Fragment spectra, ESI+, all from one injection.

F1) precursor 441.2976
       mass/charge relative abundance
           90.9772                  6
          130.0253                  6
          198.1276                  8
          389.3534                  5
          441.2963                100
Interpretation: Best ion formula, uncertain: C26H42NaO4+. A better scan would help confirm this. Retention time: 371 s.

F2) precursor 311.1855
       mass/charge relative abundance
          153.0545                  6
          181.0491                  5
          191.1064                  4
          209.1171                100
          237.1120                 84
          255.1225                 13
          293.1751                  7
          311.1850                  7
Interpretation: Likely formula C17H26O5 ([M+H]+, ion C17H27O5+). Estimated probability 0.83. Retention time: 371 s.
Peak assignments: 153.0545 C8H9O3+ loss of C9H18O2 | 181.0491 C9H9O4+ loss of C8H18O | 209.1171 C12H17O3+ loss of C5H10O2 | 237.1120 C13H17O4+ loss of C4H10O | 255.1225 C13H19O5+ loss of C4H8 | 293.1751 C17H25O4+ loss of H2O | 311.1850 C17H27O5+ (precursor)

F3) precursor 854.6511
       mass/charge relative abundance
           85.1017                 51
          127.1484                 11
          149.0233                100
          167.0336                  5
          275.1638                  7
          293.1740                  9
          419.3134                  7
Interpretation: [2M+NH4]+ of C26H42O4; a weak lead is Diisononyl phthalate, CC(C)CCCCCCOC(=O)c1ccccc1C(=O)OCCCCCCC(C)C or something close to it. Likely class: Benzene and substituted derivatives. This ion alone may not settle the call. Estimated probability 0.56. Retention time: 383 s.
Peak assignments: 85.1017 C6H13+ | 127.1484 C9H19+ | 149.0233 C8H5O3+ | 167.0336 C8H7O4+ | 275.1638 C17H23O3+ | 293.1740 C17H25O4+

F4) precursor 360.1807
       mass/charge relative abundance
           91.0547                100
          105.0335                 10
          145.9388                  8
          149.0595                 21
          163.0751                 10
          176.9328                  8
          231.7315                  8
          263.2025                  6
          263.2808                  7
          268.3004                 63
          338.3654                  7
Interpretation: Ion formula C20H26NO5+; adduct and structure open. A better scan would help confirm this. Estimated probability 0.96. Retention time: 389 s.
Peak assignments: 91.0547 C7H7+ | 105.0335 C7H5O+ | 149.0595 C9H9O2+ | 163.0751 C10H11O2+ loss of C10H15NO3

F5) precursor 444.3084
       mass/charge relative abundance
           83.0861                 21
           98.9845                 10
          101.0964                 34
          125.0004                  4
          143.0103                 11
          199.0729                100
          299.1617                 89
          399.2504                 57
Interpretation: Likely formula C20H43O7P ([M+NH4]+, ion C20H47NO7P+). Estimated probability 0.85. Retention time: 403 s.
Possible structures for C20H43O7P [M+NH4]+ (probability): CCCCCCOCCOP(=O)(OCCOCCCC)OCCOCCCC (in silico), p=10% | other, p=90%
Peak assignments: 83.0861 C6H11+ | 98.9845 H4O4P+ | 101.0964 C6H13O+ | 143.0103 C2H8O5P+ | 199.0729 C6H16O5P+ | 299.1617 C12H28O6P+ loss of C8H19NO | 399.2504 C18H40O7P+ loss of C2H7N

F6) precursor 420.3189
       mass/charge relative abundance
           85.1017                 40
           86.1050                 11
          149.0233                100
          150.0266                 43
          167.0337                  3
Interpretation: Likely formula C26H42O4 ([M+H]+, ion C26H43O4+). Likely class: Benzene and substituted derivatives. What was isolated is the M+1 isotope of that ion. Estimated probability 0.86. Retention time: 404 s.

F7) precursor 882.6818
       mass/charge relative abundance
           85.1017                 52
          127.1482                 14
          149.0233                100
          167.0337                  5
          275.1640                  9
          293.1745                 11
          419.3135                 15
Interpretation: Low-mass fragments fit 127.1482 C9H19+, 85.1017 C6H13+. Retention time: 405 s.

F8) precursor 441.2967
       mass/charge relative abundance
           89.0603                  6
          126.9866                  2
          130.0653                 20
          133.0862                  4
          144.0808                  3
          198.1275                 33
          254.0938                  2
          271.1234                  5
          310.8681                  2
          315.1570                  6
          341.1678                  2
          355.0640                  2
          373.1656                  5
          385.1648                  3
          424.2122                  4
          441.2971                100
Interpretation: Best ion formula, uncertain: C26H42NaO4+. This ion alone may not settle the call. Retention time: 407 s.

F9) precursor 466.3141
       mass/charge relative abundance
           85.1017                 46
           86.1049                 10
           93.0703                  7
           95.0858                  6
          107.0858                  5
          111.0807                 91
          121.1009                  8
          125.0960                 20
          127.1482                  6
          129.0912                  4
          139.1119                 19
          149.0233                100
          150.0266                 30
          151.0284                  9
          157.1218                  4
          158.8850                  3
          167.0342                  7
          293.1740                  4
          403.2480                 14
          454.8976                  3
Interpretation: Likely formula C26H40O6 ([M+NH4]+, ion C26H44NO6+). Estimated probability 0.70. Retention time: 414 s.
Peak assignments: 85.1017 C6H13+ | 93.0703 C7H9+ | 95.0858 C7H11+ | 107.0858 C8H11+ | 111.0807 C7H11O+ | 121.1009 C9H13+ | 125.0960 C8H13O+ | 127.1482 C9H19+ | 139.1119 C9H15O+ | 149.0233 C8H5O3+ | 157.1218 C9H17O2+ | 167.0342 C8H7O4+ | 403.2480 C24H35O5+ loss of C2H9NO

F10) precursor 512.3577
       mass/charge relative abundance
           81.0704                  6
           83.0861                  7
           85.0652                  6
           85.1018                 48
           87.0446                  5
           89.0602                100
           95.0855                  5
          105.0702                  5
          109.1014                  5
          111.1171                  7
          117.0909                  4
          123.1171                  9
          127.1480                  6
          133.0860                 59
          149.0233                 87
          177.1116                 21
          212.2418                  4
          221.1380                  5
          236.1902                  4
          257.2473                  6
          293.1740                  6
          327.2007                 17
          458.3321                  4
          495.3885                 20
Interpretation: Best ion formula, uncertain: C28H50NO7+. Estimated probability 0.81. Retention time: 417 s.
Peak assignments: 81.0704 C6H9+ | 83.0861 C6H11+ | 85.0652 C5H9O+ | 85.1018 C6H13+ | 87.0446 C4H7O2+ | 95.0855 C7H11+ | 105.0702 C8H9+ | 109.1014 C8H13+ | 111.1171 C8H15+ | 117.0909 C6H13O2+ | 123.1171 C9H15+ | 127.1480 C9H19+ | 149.0233 C8H5O3+ | 257.2473 C16H33O2+ | 293.1740 C17H25O4+

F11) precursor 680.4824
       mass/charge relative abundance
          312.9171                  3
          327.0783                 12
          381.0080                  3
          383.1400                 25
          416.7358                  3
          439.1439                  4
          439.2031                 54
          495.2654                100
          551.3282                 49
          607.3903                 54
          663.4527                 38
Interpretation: [M+NH4]+ of C42H63O4P, probably Tris(2,4-di-tert-butylphenyl)phosphate, CC(C)(C)c1ccc(OP(=O)(Oc2ccc(C(C)(C)C)cc2C(C)(C)C)Oc2ccc(C(C)(C)C)cc2C(C)(C)C)c(C(C)(C)C)c1. Estimated probability 0.75. Retention time: 418 s.
Possible structures for C42H63O4P [M+NH4]+ (probability): Tris(2,4-di-tert-butylphenyl)phosphate, CC(C)(C)c1ccc(OP(=O)(Oc2ccc(C(C)(C)C)cc2C(C)(C)C)Oc2ccc(C(C)(C)C)cc2C(C)(C)C)c(C(C)(C)C)c1, p=75% | other, p=25%
Peak assignments: 327.0783 C18H16O4P+ | 383.1400 C22H24O4P+ | 439.2031 C26H32O4P+ | 495.2654 C30H40O4P+ loss of C12H27N | 551.3282 C34H48O4P+ loss of C8H19N | 607.3903 C38H56O4P+ loss of C4H11N | 663.4527 C42H64O4P+ loss of NH3

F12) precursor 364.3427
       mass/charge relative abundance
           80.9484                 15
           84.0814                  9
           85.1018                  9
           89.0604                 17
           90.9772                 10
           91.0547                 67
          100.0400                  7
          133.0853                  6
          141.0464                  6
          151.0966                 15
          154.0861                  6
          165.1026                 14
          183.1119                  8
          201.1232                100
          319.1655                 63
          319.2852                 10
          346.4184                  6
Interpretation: Ion formula C20H46NO4+; adduct and structure open. A better scan would help confirm this. Some main peaks are unassigned, so the spectrum may be mixed. Retention time: 419 s.

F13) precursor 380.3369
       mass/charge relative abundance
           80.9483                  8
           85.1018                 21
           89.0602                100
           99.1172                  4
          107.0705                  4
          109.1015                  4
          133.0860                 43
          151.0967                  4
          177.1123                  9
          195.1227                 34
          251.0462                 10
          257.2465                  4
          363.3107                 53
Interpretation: [M+NH4]+ of C20H42O5; probably 3,6,9,12-Tetraoxatetracosan-1-ol, CCCCCCCCCCCCOCCOCCOCCOCCO or a near isomer. Likely class: Organooxygen compounds. Estimated probability 0.72. Retention time: 420 s.
Possible structures for C20H42O5 [M+NH4]+ (probability): 3,6,9,12-Tetraoxatetracosan-1-ol, CCCCCCCCCCCCOCCOCCOCCOCCO, p=72% | 2-[2-[2-[2-(3-methylundecoxy)ethoxy]ethoxy]ethoxy]ethanol, CCCCCCCCC(C)CCOCCOCCOCCOCCO, p=6% | other, p=22%
Peak assignments: 85.1018 C6H13+ | 107.0705 C4H11O3+ | 109.1015 C8H13+ | 151.0967 C6H15O4+ | 195.1227 C8H19O5+ loss of C12H27N | 363.3107 C20H43O5+ loss of NH3

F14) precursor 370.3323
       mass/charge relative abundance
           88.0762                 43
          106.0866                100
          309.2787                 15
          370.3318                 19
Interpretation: Probably FA 18:1 amide of diethanolamine, C22H43NO3, as [M+H]+. Estimated probability 0.77. Retention time: 422 s.
Peak assignments: 88.0762 C4H10NO+ | 106.0866 C4H12NO2+ | 309.2787 C20H37O2+ loss of C2H7NO | 370.3318 C22H44NO3+ (precursor)

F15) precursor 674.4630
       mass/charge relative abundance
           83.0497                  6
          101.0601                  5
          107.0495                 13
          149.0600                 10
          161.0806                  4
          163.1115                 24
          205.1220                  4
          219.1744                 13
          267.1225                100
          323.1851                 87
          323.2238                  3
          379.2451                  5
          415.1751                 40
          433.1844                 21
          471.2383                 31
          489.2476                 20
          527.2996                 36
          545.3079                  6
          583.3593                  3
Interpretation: [M+NH4]+ of C39H60O8, probably CC(C)(C)c1cc(CCC(=O)OCC(CO)(CO)COC(=O)CCc2cc(C(C)(C)C)c(O)c(C(C)(C)C)c2)cc(C(C)(C)C)c1O. Likely class: Benzene and substituted derivatives. Estimated probability 0.77. Retention time: 423 s.
Possible structures for C39H60O8 [M+NH4]+ (probability): CC(C)(C)c1cc(CCC(=O)OCC(CO)(CO)COC(=O)CCc2cc(C(C)(C)C)c(O)c(C(C)(C)C)c2)cc(C(C)(C)C)c1O, p=77% | other, p=23%
Peak assignments: 83.0497 C5H7O+ | 101.0601 C5H9O2+ | 107.0495 C7H7O+ hydroxybenzyl | 149.0600 C9H9O2+ | 161.0806 C7H13O4+ | 163.1115 C11H15O+ | 219.1744 C15H23O+ | 267.1225 C14H19O5+ | 323.1851 C18H27O5+ | 489.2476 C27H37O8+ loss of C12H27N

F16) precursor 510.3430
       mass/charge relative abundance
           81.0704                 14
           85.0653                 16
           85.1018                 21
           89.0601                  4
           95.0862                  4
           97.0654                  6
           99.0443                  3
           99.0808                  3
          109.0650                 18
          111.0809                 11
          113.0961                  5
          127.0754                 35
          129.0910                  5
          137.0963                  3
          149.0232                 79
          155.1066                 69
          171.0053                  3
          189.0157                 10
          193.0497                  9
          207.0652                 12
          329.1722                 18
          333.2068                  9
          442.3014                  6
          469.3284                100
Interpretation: Best ion formula, uncertain: C28H48NO7+. A better scan would help confirm this. Estimated probability 0.73. Retention time: 425 s.
Peak assignments: 81.0704 C6H9+ | 85.0653 C5H9O+ | 85.1018 C6H13+ | 97.0654 C6H9O+ | 109.0650 C7H9O+ | 111.0809 C7H11O+ | 113.0961 C7H13O+ | 127.0754 C7H11O2+ | 129.0910 C7H13O2+ | 149.0232 C8H5O3+ | 155.1066 C9H15O2+ | 193.0497 C10H9O4+ | 207.0652 C11H11O4+ | 333.2068 C20H29O4+ loss of C8H19NO3

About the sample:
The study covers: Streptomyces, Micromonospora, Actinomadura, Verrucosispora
Mass spectrometer: Q Exactive
Run details: time: 7 days; material: bacterial culture crude extract; medium: medium A1; method: Q Exactive, C18, positive mode; strain: PTE-084; extract: ethyl acetate
Data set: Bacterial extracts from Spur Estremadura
